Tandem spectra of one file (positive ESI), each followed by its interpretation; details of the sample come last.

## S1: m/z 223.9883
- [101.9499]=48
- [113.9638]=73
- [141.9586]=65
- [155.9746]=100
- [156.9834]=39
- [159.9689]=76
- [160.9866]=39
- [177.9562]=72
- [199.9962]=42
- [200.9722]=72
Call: Likely inorganic or metal-containing ion. Elutes at 283 s.

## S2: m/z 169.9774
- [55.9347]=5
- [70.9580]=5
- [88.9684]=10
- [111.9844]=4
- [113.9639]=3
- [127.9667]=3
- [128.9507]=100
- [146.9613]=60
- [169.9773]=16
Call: Likely inorganic or metal-containing ion. Elutes at 283 s.

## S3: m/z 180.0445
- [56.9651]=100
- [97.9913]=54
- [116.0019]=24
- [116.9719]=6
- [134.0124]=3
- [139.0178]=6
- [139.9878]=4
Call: Reads as calcium adduct ion (CaC6H10N3O+). Elutes at 283 s.

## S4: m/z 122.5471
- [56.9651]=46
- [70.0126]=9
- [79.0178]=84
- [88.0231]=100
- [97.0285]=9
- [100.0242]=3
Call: Unassigned. Elutes at 283 s.

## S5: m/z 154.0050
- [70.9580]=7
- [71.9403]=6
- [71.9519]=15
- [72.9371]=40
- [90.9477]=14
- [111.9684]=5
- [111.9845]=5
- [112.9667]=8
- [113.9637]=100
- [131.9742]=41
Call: Likely inorganic or metal-containing ion. Elutes at 283 s.

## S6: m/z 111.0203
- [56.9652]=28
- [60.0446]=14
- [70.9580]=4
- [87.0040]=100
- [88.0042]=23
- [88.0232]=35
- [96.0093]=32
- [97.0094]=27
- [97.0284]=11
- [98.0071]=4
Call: Unknown. Elutes at 284 s.

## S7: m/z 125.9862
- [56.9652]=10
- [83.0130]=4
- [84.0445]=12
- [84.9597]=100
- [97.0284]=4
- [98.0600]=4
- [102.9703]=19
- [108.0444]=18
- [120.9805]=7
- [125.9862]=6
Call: Reads as calcium adduct ion (CaC3H4NO2+). Elutes at 284 s.

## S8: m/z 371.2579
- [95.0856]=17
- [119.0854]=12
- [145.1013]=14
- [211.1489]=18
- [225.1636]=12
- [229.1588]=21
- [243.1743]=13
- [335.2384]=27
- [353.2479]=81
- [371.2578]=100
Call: Likely 3-Dehydrocholic acid, CC(CCC(=O)O)C1CCC2C3C(O)CC4CC(=O)CCC4(C)C3CC(O)C12C or a close isomer (C24H38O5, [M+H-2H2O]+). Elutes at 285 s.
Chance of each structure: 3-Dehydrocholic acid, CC(CCC(=O)O)C1CCC2C3C(O)CC4CC(=O)CCC4(C)C3CC(O)C12C as [M+H-2H2O]+ 5%; 3-Oxo-5beta-chola-7,11-dien-24-oic Acid, CC(CCC(=O)O)C1CCC2C3=CCC4CC(=O)CCC4(C)C3C=CC21C as [M+H]+ 5%; CC(CCC(=O)O)C1CCC2C3CCC4CC(O)CC(=O)C4(C)C3CC(O)C12C as [M+H-2H2O]+ 4%; other 86%
Peak assignments: m/z 371.2578 precursor; m/z 353.2479 C24H33O2+; m/z 243.1743 C17H23O+; m/z 229.1588 C16H21O+; m/z 225.1636 C17H21+; m/z 211.1489 C16H19+; m/z 145.1013 C11H13+; m/z 119.0854 C9H11+; m/z 95.0856 C7H11+

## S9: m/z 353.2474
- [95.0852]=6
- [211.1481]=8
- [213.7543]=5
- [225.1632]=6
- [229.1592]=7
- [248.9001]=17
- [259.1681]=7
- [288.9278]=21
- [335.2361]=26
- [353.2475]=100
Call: Composition C24H33O2+; not identified further. Possibly formed in the source. Elutes at 286 s.

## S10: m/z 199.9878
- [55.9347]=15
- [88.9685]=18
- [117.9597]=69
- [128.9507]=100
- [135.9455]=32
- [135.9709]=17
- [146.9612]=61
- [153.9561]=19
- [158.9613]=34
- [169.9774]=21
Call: Likely inorganic or metal-containing ion. Elutes at 286 s.

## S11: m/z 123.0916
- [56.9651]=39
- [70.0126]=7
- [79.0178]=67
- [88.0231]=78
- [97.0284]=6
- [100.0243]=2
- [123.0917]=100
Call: Ion formula probably C7H11N2+. This spectrum alone may not be enough to confirm it. Some main peaks are unassigned, so the spectrum may be mixed. Elutes at 287 s.

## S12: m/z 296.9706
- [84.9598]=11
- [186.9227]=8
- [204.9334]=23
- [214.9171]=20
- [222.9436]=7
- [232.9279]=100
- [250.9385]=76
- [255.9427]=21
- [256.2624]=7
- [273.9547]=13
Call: Likely inorganic or metal-containing ion. Elutes at 287 s.

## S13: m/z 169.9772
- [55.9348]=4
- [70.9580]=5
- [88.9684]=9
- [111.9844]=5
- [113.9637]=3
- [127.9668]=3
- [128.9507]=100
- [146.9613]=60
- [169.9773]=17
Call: Likely inorganic or metal-containing ion. Elutes at 289 s.

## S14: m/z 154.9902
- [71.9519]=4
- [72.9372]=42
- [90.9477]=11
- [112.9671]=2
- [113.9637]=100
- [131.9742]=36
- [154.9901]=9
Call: Likely inorganic or metal-containing ion. Elutes at 290 s.

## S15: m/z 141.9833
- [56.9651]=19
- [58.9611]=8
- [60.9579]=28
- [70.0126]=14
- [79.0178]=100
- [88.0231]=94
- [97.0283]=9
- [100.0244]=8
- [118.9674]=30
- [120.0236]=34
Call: Small ions: 79.0178 C5H3O+. Elutes at 290 s.

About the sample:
Organism listed for the study: Mammalia
MS platform: Q Exactive
Preparation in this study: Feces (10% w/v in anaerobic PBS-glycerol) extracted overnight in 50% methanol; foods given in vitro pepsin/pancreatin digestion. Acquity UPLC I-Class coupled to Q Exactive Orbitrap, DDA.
Method: LC-MS/MS, Q Exactive, DDA
Extract: 50% methanol
Material: in vitro digested food
Project: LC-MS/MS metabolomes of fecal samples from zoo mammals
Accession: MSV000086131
